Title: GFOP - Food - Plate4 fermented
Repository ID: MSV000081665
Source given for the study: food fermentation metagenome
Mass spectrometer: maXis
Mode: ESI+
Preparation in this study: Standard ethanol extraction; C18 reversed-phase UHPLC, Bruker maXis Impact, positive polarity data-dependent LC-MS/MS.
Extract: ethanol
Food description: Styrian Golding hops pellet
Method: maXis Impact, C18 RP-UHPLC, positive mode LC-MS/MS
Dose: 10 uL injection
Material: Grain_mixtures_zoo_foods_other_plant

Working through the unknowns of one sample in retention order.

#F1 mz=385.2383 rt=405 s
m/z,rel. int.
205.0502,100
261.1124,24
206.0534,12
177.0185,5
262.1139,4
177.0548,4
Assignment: Tentative composition C24H33O4+. Estimated probability 0.80.
Peak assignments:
  177.0185 = C9H5O4+
  177.0548 = C10H9O3+
  205.0502 = C11H9O4+
  261.1124 = C15H17O4+

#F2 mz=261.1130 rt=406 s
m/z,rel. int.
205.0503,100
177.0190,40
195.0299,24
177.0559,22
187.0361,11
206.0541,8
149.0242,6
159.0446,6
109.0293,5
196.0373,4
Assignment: Likely formula C15H16O4 ([M+H]+, ion C15H17O4+). Estimated probability 0.88.
Peak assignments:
  109.0293 = C6H5O2+
  149.0242 = C8H5O3+
  159.0446 = C10H7O2+
  177.0190 = C9H5O4+
  177.0559 = C10H9O3+
  205.0503 = C11H9O4+

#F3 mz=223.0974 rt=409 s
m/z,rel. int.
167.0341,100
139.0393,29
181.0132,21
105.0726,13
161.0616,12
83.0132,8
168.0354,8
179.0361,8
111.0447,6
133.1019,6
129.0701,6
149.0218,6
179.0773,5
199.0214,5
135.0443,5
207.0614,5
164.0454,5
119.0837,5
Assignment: Tentative composition C12H15O4+. This spectrum alone may not be enough to confirm it. Estimated probability 0.81.
Peak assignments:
  83.0132 = C4H3O2+
  111.0447 = C6H7O2+
  129.0701 = C10H9+
  133.1019 = C10H13+
  135.0443 = C8H7O2+
  139.0393 = C7H7O3+
  167.0341 = C8H7O4+

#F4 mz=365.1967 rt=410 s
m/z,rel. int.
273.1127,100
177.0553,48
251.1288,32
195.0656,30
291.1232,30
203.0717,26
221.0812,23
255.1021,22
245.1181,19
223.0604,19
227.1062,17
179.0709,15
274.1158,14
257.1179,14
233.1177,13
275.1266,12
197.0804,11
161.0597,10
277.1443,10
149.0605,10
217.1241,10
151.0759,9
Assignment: The ion is C20H29O6+. Estimated probability 0.96.
Peak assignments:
  149.0605 = C9H9O2+
  151.0759 = C9H11O2+
  161.0597 = C10H9O2+
  177.0553 = C10H9O3+
  179.0709 = C10H11O3+
  195.0656 = C10H11O4+
  203.0717 = C12H11O3+
  217.1241 = C14H17O2+
  221.0812 = C12H13O4+
  223.0604 = C11H11O5+
  233.1177 = C14H17O3+
  245.1181 = C15H17O3+
  251.1288 = C14H19O4+
  277.1443 = C16H21O4+
  291.1232 = C16H19O5+

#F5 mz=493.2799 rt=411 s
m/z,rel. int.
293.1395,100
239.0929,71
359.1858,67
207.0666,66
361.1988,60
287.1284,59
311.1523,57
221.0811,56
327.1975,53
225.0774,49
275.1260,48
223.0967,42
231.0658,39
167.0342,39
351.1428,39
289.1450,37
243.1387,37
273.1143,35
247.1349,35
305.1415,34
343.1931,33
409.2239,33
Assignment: Tentative composition C27H41O8+. Estimated probability 0.63.
Peak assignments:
  167.0342 = C8H7O4+
  207.0666 = C11H11O4+
  221.0811 = C12H13O4+
  223.0967 = C12H15O4+
  225.0774 = C11H13O5+
  231.0658 = C13H11O4+
  239.0929 = C12H15O5+
  243.1387 = C16H19O2+
  247.1349 = C15H19O3+
  273.1143 = C16H17O4+
  287.1284 = C17H19O4+
  289.1450 = C17H21O4+
  293.1395 = C16H21O5+
  327.1975 = C21H27O3+
  343.1931 = C21H27O4+
  359.1858 = C21H27O5+
  409.2239 = C22H33O7+

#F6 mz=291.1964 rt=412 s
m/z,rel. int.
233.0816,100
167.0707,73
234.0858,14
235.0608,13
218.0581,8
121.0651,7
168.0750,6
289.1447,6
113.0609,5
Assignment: Likely formula C18H26O3 ([M+H]+, ion C18H27O3+). Much of the strong signal is not assigned to this ion.

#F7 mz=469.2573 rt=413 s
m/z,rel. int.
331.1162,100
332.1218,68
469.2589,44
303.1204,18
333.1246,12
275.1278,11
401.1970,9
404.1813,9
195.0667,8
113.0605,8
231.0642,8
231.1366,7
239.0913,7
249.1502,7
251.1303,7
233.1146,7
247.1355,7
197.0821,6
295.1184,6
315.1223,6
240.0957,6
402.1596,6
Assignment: Tentative composition C26H38NaO6+. Estimated probability 0.86.
Peak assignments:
  113.0605 = C6H9O2+
  195.0667 = C10H11O4+
  197.0821 = C10H13O4+
  231.0642 = C11H12NaO4+
  231.1366 = C13H20NaO2+
  249.1502 = C15H21O3+
  251.1303 = C14H19O4+
  295.1184 = C15H19O6+
  303.1204 = C15H20NaO5+
  315.1223 = C16H20NaO5+
  331.1162 = C16H20NaO6+
  469.2589 = precursor

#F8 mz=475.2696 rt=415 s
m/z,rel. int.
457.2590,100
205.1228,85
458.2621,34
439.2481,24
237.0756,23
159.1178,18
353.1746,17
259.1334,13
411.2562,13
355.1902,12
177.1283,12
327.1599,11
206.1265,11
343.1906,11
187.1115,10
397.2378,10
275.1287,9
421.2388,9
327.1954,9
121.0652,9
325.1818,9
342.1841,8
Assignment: Tentative composition C27H39O7+. Estimated probability 0.89.
Peak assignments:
  121.0652 = C8H9O+
  159.1178 = C12H15+
  177.1283 = C12H17O+
  205.1228 = C13H17O2+
  259.1334 = C16H19O3+
  275.1287 = C16H19O4+
  325.1818 = C21H25O3+
  327.1599 = C20H23O4+
  327.1954 = C21H27O3+
  343.1906 = C21H27O4+
  397.2378 = C25H33O4+
  411.2562 = C26H35O4+
  421.2388 = C27H33O4+
  439.2481 = C27H35O5+
  457.2590 = C27H37O6+

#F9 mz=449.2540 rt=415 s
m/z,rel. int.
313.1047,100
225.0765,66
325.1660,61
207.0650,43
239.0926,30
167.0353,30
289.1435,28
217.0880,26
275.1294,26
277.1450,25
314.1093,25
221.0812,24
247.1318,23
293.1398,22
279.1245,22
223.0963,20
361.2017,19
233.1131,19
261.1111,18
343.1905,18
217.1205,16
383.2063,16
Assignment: Tentative composition C25H37O7+. Estimated probability 0.63.
Peak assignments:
  167.0353 = C8H7O4+
  217.0880 = C13H13O3+
  221.0812 = C12H13O4+
  225.0765 = C11H13O5+
  239.0926 = C12H15O5+
  275.1294 = C16H19O4+
  277.1450 = C16H21O4+
  279.1245 = C15H19O5+
  289.1435 = C17H21O4+
  293.1398 = C16H21O5+
  325.1660 = C17H25O6+
  343.1905 = C21H27O4+
  361.2017 = C21H29O5+
  383.2063 = C20H31O7+

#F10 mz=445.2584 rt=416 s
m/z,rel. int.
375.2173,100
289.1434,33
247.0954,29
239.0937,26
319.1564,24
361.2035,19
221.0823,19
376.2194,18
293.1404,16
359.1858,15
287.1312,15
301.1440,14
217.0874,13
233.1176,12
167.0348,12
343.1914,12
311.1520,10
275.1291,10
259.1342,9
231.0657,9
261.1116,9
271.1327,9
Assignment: Tentative composition C26H37O6+. This scan alone may not settle the call. Estimated probability 0.73.
Peak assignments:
  167.0348 = C8H7O4+
  217.0874 = C13H13O3+
  221.0823 = C12H13O4+
  231.0657 = C13H11O4+
  233.1176 = C14H17O3+
  239.0937 = C12H15O5+
  259.1342 = C16H19O3+
  275.1291 = C16H19O4+
  289.1434 = C17H21O4+
  293.1404 = C16H21O5+
  301.1440 = C18H21O4+
  311.1520 = C16H23O6+
  319.1564 = C18H23O5+
  343.1914 = C21H27O4+
  359.1858 = C21H27O5+
  361.2035 = C21H29O5+
  375.2173 = C22H31O5+

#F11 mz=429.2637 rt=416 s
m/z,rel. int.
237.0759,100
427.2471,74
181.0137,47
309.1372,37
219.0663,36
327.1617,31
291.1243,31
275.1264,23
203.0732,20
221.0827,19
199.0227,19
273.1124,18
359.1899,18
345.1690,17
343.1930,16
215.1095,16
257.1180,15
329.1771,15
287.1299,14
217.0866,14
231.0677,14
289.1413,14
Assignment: Tentative composition C26H37O5+. Estimated probability 0.58.
Peak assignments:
  181.0137 = C8H5O5+
  217.0866 = C13H13O3+
  219.0663 = C12H11O4+
  221.0827 = C12H13O4+
  237.0759 = C12H13O5+
  257.1180 = C16H17O3+
  273.1124 = C16H17O4+
  287.1299 = C17H19O4+
  291.1243 = C16H19O5+
  327.1617 = C20H23O4+
  329.1771 = C20H25O4+
  343.1930 = C21H27O4+

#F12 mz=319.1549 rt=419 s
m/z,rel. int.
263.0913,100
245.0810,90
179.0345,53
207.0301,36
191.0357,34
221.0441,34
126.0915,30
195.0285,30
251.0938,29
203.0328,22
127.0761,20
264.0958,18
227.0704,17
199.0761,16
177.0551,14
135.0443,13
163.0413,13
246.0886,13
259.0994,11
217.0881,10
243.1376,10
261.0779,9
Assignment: The ion is C18H23O5+. Estimated probability 0.94.
Peak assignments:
  127.0761 = C7H11O2+
  135.0443 = C8H7O2+
  177.0551 = C10H9O3+
  179.0345 = C9H7O4+
  191.0357 = C10H7O4+
  199.0761 = C13H11O2+
  207.0301 = C10H7O5+
  217.0881 = C13H13O3+
  245.0810 = C14H13O4+
  246.0886 = C14H14O4+•
  251.0938 = C13H15O5+
  261.0779 = C14H13O5+

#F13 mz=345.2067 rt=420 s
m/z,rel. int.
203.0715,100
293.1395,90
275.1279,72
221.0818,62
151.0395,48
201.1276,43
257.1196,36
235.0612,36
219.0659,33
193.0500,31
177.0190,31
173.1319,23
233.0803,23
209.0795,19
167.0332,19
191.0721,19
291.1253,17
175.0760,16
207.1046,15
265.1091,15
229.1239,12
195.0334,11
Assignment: Likely formula C21H28O4 ([M+H]+, ion C21H29O4+). Estimated probability 0.73.
Peak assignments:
  151.0395 = C8H7O3+
  175.0760 = C11H11O2+
  177.0190 = C9H5O4+
  191.0721 = C11H11O3+
  193.0500 = C10H9O4+
  201.1276 = C14H17O+
  203.0715 = C12H11O3+
  219.0659 = C12H11O4+
  221.0818 = C12H13O4+
  229.1239 = C15H17O2+
  257.1196 = C16H17O3+
  275.1279 = C16H19O4+

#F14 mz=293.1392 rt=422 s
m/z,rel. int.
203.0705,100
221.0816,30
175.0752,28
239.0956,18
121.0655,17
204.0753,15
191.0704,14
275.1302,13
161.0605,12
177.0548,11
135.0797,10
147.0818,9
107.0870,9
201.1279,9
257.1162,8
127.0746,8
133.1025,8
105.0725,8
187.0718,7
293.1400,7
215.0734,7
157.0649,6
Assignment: Likely formula C16H20O5 ([M+H]+, ion C16H21O5+). Estimated probability 0.81.
Peak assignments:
  107.0870 = C8H11+
  121.0655 = C8H9O+
  133.1025 = C10H13+
  147.0818 = C10H11O+
  157.0649 = C11H9O+
  161.0605 = C10H9O2+
  177.0548 = C10H9O3+
  191.0704 = C11H11O3+
  201.1279 = C14H17O+
  203.0705 = C12H11O3+
  221.0816 = C12H13O4+
  275.1302 = C16H19O4+
  293.1400 = precursor

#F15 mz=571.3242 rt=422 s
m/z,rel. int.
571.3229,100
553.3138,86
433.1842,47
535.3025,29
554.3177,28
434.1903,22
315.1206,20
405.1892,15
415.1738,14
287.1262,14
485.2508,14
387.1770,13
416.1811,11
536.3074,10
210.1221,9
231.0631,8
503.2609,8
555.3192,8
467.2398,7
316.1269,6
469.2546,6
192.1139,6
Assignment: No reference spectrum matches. Tentative formulas, best first: C28H47N2O10+ 0.76. If C28H47N2O10+: fragment formulas: 553.3138 C28H45N2O9+, 535.3025 C28H43N2O8+, 503.2609 C23H39N2O10+, 485.2508 C23H37N2O9+, 469.2546 C23H37N2O8+, 467.2398 C23H35N2O8+, 433.1842 C18H29N2O10+, 415.1738 C18H27N2O9+, 405.1892 C17H29N2O9+, 387.1770 C17H27N2O8+, 315.1206 C13H19N2O7+, 287.1262 C12H19N2O6+, 231.0631 C8H11N2O6+. Precursor loses H2O to 553.3138, 2 H2O to 535.3025.

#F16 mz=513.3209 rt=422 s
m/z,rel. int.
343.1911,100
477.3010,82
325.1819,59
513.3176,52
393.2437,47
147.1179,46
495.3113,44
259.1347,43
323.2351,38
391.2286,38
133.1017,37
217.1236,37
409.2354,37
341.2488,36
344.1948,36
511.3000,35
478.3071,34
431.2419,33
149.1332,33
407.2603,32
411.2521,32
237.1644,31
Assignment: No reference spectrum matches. Tentative formulas, best first: C29H46NaO6+ 0.21. Precursor loses H2O to 495.3113, 2 H2O to 477.3010. Fragments with one fitting formula: 149.1332 C11H17+, 147.1179 C11H15+, 133.1017 C10H13+.

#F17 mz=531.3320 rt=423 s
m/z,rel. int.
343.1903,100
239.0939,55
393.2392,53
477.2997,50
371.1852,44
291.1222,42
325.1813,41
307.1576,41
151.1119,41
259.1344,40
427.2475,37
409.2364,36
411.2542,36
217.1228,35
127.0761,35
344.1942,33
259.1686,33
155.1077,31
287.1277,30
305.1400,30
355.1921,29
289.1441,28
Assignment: Tentative composition C31H47O7+. Estimated probability 0.51.
Peak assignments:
  127.0761 = C7H11O2+
  151.1119 = C10H15O+
  155.1077 = C9H15O2+
  217.1228 = C14H17O2+
  259.1344 = C16H19O3+
  289.1441 = C17H21O4+
  305.1400 = C17H21O5+
  325.1813 = C21H25O3+
  343.1903 = C21H27O4+
  355.1921 = C22H27O4+
  371.1852 = C22H27O5+
  411.2542 = C26H35O4+
  477.2997 = C31H41O4+

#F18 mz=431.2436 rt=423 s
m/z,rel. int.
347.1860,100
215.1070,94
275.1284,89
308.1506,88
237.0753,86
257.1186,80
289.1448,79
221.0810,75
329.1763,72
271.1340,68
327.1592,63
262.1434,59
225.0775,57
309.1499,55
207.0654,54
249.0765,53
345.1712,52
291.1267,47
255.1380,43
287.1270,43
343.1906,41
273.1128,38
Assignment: Tentative composition C25H35O6+. Estimated probability 0.86.
Peak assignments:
  207.0654 = C11H11O4+
  215.1070 = C14H15O2+
  221.0810 = C12H13O4+
  225.0775 = C11H13O5+
  249.0765 = C13H13O5+
  255.1380 = C17H19O2+
  257.1186 = C16H17O3+
  271.1340 = C17H19O3+
  273.1128 = C16H17O4+
  275.1284 = C16H19O4+
  289.1448 = C17H21O4+
  327.1592 = C20H23O4+
  329.1763 = C20H25O4+
  343.1906 = C21H27O4+
  345.1712 = C20H25O5+
  347.1860 = C20H27O5+

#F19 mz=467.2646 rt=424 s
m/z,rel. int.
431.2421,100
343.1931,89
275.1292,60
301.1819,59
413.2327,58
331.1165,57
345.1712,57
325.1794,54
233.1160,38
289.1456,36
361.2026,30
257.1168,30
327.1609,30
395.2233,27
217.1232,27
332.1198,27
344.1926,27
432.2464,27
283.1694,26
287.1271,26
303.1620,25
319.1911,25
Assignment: The ion is C25H39O8+. This ion alone may not settle the call.

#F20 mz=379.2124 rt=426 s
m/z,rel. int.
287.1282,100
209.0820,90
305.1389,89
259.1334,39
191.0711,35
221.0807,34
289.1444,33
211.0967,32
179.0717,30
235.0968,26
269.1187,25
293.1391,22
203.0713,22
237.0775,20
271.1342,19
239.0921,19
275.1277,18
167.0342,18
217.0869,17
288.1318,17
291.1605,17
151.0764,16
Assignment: Likely formula C21H30O6 ([M+H]+, ion C21H31O6+). Estimated probability 0.96.
Peak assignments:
  151.0764 = C9H11O2+
  167.0342 = C8H7O4+
  179.0717 = C10H11O3+
  191.0711 = C11H11O3+
  203.0713 = C12H11O3+
  209.0820 = C11H13O4+
  211.0967 = C11H15O4+
  217.0869 = C13H13O3+
  235.0968 = C13H15O4+
  237.0775 = C12H13O5+
  239.0921 = C12H15O5+
  259.1334 = C16H19O3+
  275.1277 = C16H19O4+
  289.1444 = C17H21O4+
  291.1605 = C17H23O4+
  293.1391 = C16H21O5+
  305.1389 = C17H21O5+

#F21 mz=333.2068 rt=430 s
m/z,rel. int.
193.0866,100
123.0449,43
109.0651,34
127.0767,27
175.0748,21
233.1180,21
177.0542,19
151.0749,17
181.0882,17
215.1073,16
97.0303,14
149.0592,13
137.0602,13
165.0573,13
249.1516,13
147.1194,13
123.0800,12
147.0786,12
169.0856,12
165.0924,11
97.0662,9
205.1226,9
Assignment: Likely formula C20H28O4 ([M+H]+, ion C20H29O4+). Estimated probability 0.72.
Peak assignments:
  97.0662 = C6H9O+
  109.0651 = C7H9O+
  123.0449 = C7H7O2+
  127.0767 = C7H11O2+
  137.0602 = C8H9O2+
  165.0924 = C10H13O2+
  193.0866 = C11H13O3+
  205.1226 = C13H17O2+
  215.1073 = C14H15O2+
  233.1180 = C14H17O3+

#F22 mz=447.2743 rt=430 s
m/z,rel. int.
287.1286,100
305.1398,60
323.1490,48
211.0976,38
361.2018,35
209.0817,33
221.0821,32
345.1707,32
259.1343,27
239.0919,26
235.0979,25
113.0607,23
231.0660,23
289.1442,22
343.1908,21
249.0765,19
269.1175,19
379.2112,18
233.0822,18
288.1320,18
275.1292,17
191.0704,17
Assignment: Tentative composition C26H39O6+. Estimated probability 0.62.
Peak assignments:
  113.0607 = C6H9O2+
  191.0704 = C11H11O3+
  209.0817 = C11H13O4+
  211.0976 = C11H15O4+
  221.0821 = C12H13O4+
  231.0660 = C13H11O4+
  233.0822 = C13H13O4+
  235.0979 = C13H15O4+
  239.0919 = C12H15O5+
  249.0765 = C13H13O5+
  259.1343 = C16H19O3+
  275.1292 = C16H19O4+
  287.1286 = C17H19O4+
  289.1442 = C17H21O4+
  305.1398 = C17H21O5+
  323.1490 = C17H23O6+
  343.1908 = C21H27O4+
  345.1707 = C20H25O5+
  361.2018 = C21H29O5+
